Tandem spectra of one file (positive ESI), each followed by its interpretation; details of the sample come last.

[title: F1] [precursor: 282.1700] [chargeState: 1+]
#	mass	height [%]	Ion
1	95.0492	4	C6H7O+
2	97.0284	3	C5H5O2+
3	126.0552	2	C6H8NO2+
4	182.1542	2	C11H20NO+
5	208.0977	2	C11H14NO3+
6	208.1332	6	C12H18NO2+
7	215.0915	3
8	218.1181	1	C13H16NO2+
9	222.1488	2	C13H20NO2+
10	237.1236	2
11	246.1115	2
12	246.1509	3
13	264.0872	3
14	264.1241	5
15	264.1599	8	C15H22NO3+
16	265.0280	5
17	265.1187	5
18	282.1706	100	C15H24NO4+ (precursor)
Interpretation: Likely formula C15H23NO4 ([M+H]+, ion C15H24NO4+). (p = 0.81). tR 2.7 min.

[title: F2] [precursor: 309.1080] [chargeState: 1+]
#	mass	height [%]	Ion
1	106.0232	12
2	154.0499	10	C7H8NO3+
3	228.0656	20	C13H10NO3+
4	231.1142	10
5	245.0924	11	C13H13N2O3+
6	246.0763	10	C13H12NO4+
7	247.1446	8
8	263.1028	8	C13H15N2O4+
9	263.1390	6
10	273.0875	24	C14H13N2O4+
11	273.1233	16
12	274.0717	16	C14H12NO5+
13	277.1190	13
14	291.0982	100	C14H15N2O5+
15	291.1340	41
16	292.0822	58	C14H14NO6+
17	292.1186	7
18	309.1090	41	C14H17N2O6+ (precursor)
Interpretation: Tentative composition C14H17N2O6+. (p = 0.89). tR 3.2 min.

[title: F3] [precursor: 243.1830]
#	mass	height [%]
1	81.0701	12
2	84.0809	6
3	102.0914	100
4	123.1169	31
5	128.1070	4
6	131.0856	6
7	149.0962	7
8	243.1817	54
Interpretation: Fragments with one fitting formula: 123.1169 C9H15+, 102.0914 C5H12NO+, 84.0809 C5H10N+, 81.0701 C6H9+. No formula scored well. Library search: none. tR 3.0 min.

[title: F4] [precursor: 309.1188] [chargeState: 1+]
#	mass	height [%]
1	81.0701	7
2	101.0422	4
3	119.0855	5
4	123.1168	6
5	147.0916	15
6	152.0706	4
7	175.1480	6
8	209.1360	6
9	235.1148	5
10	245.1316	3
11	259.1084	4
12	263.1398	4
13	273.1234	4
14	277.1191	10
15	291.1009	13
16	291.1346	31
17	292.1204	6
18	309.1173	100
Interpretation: Fragments with one fitting formula: 152.0706 C8H10NO2+, 147.0916 C9H11N2+, 81.0701 C6H9+. No formula scored well. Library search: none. tR 2.6 min.

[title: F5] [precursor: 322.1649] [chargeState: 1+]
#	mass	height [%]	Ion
1	96.0807	1	C6H10N+
2	111.0444	1	C6H7O2+
3	124.0759	1	C7H10NO+
4	230.1543	3	C15H20NO+
5	244.0947	1
6	258.1494	2	C16H20NO2+
7	269.1039	1
8	276.1239	3	C15H18NO4+
9	276.1598	3	C16H22NO3+
10	278.2112	2
11	286.1112	1
12	286.1416	1
13	290.1056	1
14	304.1205	2
15	304.1558	3
16	305.1140	1
17	305.1498	1
18	322.1654	100	C17H24NO5+ (precursor)
Interpretation: Likely formula C17H23NO5 ([M+H]+, ion C17H24NO5+). (p = 0.84). tR 3.4 min.

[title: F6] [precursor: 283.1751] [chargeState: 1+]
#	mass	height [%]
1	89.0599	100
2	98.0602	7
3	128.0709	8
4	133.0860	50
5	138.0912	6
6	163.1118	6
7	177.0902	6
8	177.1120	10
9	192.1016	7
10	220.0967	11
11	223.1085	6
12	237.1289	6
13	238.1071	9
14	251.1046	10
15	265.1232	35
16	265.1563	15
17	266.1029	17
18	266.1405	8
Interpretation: Fragments with one fitting formula: 138.0912 C8H12NO+, 133.0860 C6H13O3+, 128.0709 C6H10NO2+, 98.0602 C5H8NO+, 89.0599 C4H9O2+. Possible markers: 133.0860 (polyethylene glycol unit), 89.0599 (polyethylene glycol unit). No formula scored well. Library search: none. tR 3.1 min.

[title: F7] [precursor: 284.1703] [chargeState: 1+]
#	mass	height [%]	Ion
1	89.0598	17	C4H9O2+
2	117.0546	100	C5H9O3+
3	133.0859	17	C6H13O3+
4	161.0809	6
5	267.1443	24	C11H23O7+
Interpretation: [M+NH4]+ of C11H22O7; best candidate, uncertain: COC(=O)COCCOCCOCCOCCO. (p = 0.69). tR 3.5 min.
Candidates for C11H22O7 [M+NH4]+, with the chance of each: COC(=O)COCCOCCOCCOCCO: 69%; other: 31%

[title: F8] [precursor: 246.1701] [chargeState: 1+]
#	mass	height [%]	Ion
1	85.0286	51	C4H5O2+
2	97.0649	9	C6H9O+
3	99.0442	100	C5H7O2+
4	113.0599	30	C6H9O2+
5	115.0756	11	C6H11O2+
6	123.0805	8	C8H11O+
7	136.0620	14
8	151.0756	11	C9H11O2+
9	153.0547	13
10	165.0913	31	C10H13O2+
11	183.1017	25	C10H15O3+
12	187.0972	19	C9H15O4+
13	193.0861	28
14	211.0968	45
15	214.1062	8
16	228.0655	9
17	228.1404	11
18	229.1075	65
Interpretation: Tentative composition C12H24NO4+. (p = 0.84). tR 3.3 min.

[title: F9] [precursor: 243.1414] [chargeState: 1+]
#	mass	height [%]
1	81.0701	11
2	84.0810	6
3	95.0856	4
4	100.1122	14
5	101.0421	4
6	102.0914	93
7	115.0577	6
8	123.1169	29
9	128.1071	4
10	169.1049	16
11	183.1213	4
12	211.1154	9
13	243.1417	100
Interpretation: Fragments with one fitting formula: 123.1169 C9H15+, 102.0914 C5H12NO+, 84.0810 C5H10N+, 81.0701 C6H9+. No formula scored well. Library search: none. tR 2.8 min.

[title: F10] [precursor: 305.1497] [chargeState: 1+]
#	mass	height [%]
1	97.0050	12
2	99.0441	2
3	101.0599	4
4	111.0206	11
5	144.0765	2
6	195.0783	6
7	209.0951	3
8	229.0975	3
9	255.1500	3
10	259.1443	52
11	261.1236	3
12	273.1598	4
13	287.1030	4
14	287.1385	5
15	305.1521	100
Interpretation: Mass differences fit CH2O2 to 259.1443. Tentative formulas, best first: C16H21N2O4+ (57% of fragment height). The first would be C16H20N2O4 as [M+H]+. Assuming C16H21N2O4+: peaks explained: 287.1385 C16H19N2O3+, 261.1236 C14H17N2O3+, 259.1443 C15H19N2O2+, 229.0975 C13H13N2O2+, 101.0599 C5H9O2+, 99.0441 C5H7O2+. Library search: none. tR 2.7 min.

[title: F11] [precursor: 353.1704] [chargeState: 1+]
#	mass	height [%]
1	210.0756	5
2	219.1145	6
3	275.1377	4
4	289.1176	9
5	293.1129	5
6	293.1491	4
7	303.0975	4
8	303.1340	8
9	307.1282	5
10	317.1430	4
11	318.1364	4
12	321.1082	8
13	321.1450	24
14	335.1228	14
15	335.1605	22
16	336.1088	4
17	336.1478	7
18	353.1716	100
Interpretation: Mass differences fit H2O to 335.1605, CH4O to 321.1450, C2H6O to 307.1282, C2H4O2 to 293.1491. No formula scored well. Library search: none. tR 3.5 min.

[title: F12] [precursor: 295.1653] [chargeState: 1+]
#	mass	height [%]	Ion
1	115.0756	3	C6H11O2+
2	116.0788	2
3	122.0713	2
4	136.0759	1	C8H10NO+
5	161.1075	17	C10H13N2+
6	165.1137	2
7	180.1108	2
8	232.0972	2	C13H14NO3+
9	235.1096	2
10	249.1232	2	C13H17N2O3+
11	259.1061	2
12	263.1034	3
13	263.1395	2	C14H19N2O3+
14	277.1186	7
15	277.1551	5	C15H21N2O3+
16	278.1043	2
17	278.1451	1
18	295.1663	100	C15H23N2O4+ (precursor)
Interpretation: Tentative composition C15H23N2O4+. (p = 0.52). tR 3.0 min.

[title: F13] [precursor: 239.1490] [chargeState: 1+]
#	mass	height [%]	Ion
1	89.0598	100	C4H9O2+
2	133.0860	44	C6H13O3+
3	221.1290	8
Interpretation: [M+H]+ of C10H22O6; best candidate, uncertain: pentaethylene glycol, OCCOCCOCCOCCOCCO. (p = 0.69). tR 2.6 min.
Candidates for C10H22O6 [M+H]+, with the chance of each: pentaethylene glycol, OCCOCCOCCOCCOCCO: 69%; other: 31%

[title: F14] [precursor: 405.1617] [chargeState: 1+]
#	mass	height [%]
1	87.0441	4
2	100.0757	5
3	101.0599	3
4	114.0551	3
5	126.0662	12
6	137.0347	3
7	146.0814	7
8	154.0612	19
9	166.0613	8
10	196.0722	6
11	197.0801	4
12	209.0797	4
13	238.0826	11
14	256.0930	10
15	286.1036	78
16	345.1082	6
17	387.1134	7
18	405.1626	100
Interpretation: Tentative formulas, best first: C15H25N4O9+ (85% of fragment height). The first would be C15H24N4O9 as [M+H]+. Assuming C15H25N4O9+: assigned ions: 286.1036 C11H16N3O6+, 256.0930 C10H14N3O5+, 238.0826 C10H12N3O4+, 197.0801 C10H13O4+, 196.0722 C8H10N3O3+, 166.0613 C7H8N3O2+, 154.0612 C6H8N3O2+, 146.0814 C6H12NO3+, 137.0347 C6H5N2O2+, 126.0662 C5H8N3O+, 114.0551 C5H8NO2+, 101.0599 C5H9O2+, 100.0757 C5H10NO+, 87.0441 C4H7O2+. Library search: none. tR 3.1 min.

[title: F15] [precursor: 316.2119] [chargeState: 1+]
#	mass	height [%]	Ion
1	81.0701	6	C6H9+
2	84.0810	7	C5H10N+
3	102.0914	100	C5H12NO+
4	115.0392	4	C5H7O3+
5	123.1169	23	C9H15+
6	128.1071	4	C7H14NO+
7	180.1020	6
8	235.0966	7
9	263.0921	7
10	263.1280	6
11	281.1028	14
12	281.1387	6
13	299.1138	10
14	316.2159	33	C16H30NO5+ (precursor)
Interpretation: Likely formula C16H29NO5 ([M+H]+, ion C16H30NO5+). (p = 0.85). tR 3.4 min.

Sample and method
MS platform: Q Exactive
Material: DOM standard
Run type: standard
Title: Moorea2021 Diel PearlJam Recharge
MassIVE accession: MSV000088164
